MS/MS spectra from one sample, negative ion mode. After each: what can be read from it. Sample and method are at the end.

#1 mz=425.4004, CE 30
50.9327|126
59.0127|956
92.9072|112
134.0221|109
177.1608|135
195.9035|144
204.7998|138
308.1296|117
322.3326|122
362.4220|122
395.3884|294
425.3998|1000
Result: Ion formula probably C27H53O3-. A better scan would help confirm this. Retention time: 534 s.

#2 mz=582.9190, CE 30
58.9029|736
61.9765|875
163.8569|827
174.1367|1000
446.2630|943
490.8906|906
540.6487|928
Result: Reads as inorganic or metal-containing ion. Retention time: 521 s.

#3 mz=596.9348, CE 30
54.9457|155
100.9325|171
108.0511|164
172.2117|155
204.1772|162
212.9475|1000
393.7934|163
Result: Reads as inorganic or metal-containing ion. Retention time: 516 s.

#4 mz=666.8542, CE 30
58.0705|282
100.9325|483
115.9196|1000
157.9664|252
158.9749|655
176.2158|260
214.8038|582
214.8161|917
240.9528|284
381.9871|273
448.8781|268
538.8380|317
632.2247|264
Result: Reads as inorganic or metal-containing ion. Retention time: 518 s.

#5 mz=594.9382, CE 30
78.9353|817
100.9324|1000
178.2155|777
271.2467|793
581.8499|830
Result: Reads as inorganic or metal-containing ion. Retention time: 529 s.

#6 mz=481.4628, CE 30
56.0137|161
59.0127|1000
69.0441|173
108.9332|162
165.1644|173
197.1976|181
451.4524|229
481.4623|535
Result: No confident formula. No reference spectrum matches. Retention time: 528 s.

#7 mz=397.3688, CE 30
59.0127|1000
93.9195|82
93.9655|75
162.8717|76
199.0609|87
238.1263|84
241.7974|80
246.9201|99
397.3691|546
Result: Ion formula probably C25H49O3-. A better scan would help confirm this. Retention time: 530 s.

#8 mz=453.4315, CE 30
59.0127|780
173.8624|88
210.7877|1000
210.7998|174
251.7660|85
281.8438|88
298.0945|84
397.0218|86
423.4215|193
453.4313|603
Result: Ion formula probably C29H57O3-. Retention time: 528 s.

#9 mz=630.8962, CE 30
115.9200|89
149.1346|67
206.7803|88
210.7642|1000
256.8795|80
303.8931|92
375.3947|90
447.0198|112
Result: Reads as inorganic or metal-containing ion. Retention time: 531 s.

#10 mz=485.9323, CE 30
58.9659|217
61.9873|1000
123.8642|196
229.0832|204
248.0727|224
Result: Reads as inorganic or metal-containing ion. Retention time: 531 s.

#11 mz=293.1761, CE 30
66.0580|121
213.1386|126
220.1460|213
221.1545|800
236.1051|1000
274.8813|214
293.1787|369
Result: [M-H]- of C17H26O4; a weak lead is CC(C)(C)C1=CC(O)(CCC(=O)O)C=C(C(C)(C)C)C1=O or something close to it. Retention time: 534 s.
Candidates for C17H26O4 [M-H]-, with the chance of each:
- CC(C)(C)C1=CC(O)(CCC(=O)O)C=C(C(C)(C)C)C1=O (0.34)
- 2-(3,5-ditert-butyl-4-hydroxyphenoxy)propanoic acid, CC(Oc1cc(C(C)(C)C)c(O)c(C(C)(C)C)c1)C(=O)O (0.10)
- not listed (0.56)
Peaks:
- m/z 293.1787 precursor
- m/z 236.1051 C13H16O4-•
- m/z 221.1545 C14H21O2-
- m/z 220.1460 C14H20O2-•

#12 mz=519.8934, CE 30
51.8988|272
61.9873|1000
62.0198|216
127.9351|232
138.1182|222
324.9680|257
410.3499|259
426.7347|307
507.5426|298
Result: Reads as inorganic or metal-containing ion. Retention time: 535 s.

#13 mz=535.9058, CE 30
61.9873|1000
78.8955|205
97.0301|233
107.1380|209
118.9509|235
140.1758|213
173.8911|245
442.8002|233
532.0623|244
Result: Reads as inorganic or metal-containing ion. Retention time: 519 s.

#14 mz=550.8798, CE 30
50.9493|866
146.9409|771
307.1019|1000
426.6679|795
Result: Reads as inorganic or metal-containing ion. Retention time: 517 s.

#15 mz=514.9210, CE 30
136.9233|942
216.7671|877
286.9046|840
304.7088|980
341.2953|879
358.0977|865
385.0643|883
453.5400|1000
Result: Reads as inorganic or metal-containing ion. Retention time: 525 s.

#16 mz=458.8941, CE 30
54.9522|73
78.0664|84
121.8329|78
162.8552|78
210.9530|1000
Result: Reads as inorganic or metal-containing ion. Retention time: 523 s.

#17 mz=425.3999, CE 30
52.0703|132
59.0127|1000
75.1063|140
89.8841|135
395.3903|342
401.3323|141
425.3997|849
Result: Ion formula probably C27H53O3-. A better scan would help confirm this. Retention time: 523 s.

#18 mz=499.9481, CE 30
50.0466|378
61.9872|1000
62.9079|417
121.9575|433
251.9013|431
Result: Reads as inorganic or metal-containing ion. Retention time: 517 s.

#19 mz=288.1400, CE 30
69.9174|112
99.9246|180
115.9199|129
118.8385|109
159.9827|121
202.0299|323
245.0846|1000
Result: Ranked ion formulas (unconfirmed): C20H18NO-, score 0.51. Top candidate: [M-H]- of C20H19NO. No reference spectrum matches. Retention time: 535 s.

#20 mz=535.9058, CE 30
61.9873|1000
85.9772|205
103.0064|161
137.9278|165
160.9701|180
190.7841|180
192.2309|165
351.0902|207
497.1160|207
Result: Reads as inorganic or metal-containing ion. Retention time: 530 s.

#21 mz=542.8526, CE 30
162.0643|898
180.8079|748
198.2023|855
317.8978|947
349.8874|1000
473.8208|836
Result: Reads as inorganic or metal-containing ion. Retention time: 521 s.

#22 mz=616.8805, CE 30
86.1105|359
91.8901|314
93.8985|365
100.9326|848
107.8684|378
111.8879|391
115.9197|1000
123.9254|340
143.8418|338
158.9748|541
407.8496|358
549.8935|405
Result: Reads as inorganic or metal-containing ion. Retention time: 526 s.

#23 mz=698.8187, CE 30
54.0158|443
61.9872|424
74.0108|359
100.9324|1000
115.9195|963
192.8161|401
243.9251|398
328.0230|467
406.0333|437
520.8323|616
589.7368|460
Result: Reads as inorganic or metal-containing ion. Retention time: 531 s.

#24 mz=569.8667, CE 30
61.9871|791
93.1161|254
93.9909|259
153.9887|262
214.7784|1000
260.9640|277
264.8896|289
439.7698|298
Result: Reads as inorganic or metal-containing ion. Retention time: 521 s.

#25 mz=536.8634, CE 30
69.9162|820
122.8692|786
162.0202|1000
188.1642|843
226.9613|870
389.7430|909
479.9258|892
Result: Reads as inorganic or metal-containing ion. Retention time: 527 s.

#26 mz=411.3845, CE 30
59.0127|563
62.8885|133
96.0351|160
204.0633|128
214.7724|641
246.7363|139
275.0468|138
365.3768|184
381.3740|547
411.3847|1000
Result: Ion formula probably C26H51O3-. Retention time: 527 s.

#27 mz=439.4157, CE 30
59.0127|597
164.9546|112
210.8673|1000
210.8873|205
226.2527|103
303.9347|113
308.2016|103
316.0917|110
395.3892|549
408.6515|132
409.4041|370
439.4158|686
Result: Ion formula probably C28H55O3-. The call may need more than this one scan. Retention time: 533 s.

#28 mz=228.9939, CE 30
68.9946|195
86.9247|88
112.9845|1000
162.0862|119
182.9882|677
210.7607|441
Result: Reads as inorganic or metal-containing ion. Retention time: 531 s.

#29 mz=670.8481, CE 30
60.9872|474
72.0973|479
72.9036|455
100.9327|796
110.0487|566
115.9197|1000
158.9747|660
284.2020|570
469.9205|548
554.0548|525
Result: Reads as inorganic or metal-containing ion. Retention time: 530 s.

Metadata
Acquired on: Thermo Q Exactive HF-X Orbitrap
Sample metadata: run type: pooled QC; method: reversed phase C30, polarity switching; chromatography: Reversed phase; Thermo Accucore C30 (150 x 2.1 mm, 2.6 µm); material: Blood (plasma); sample source: Plasma VLDL Fraction
Title: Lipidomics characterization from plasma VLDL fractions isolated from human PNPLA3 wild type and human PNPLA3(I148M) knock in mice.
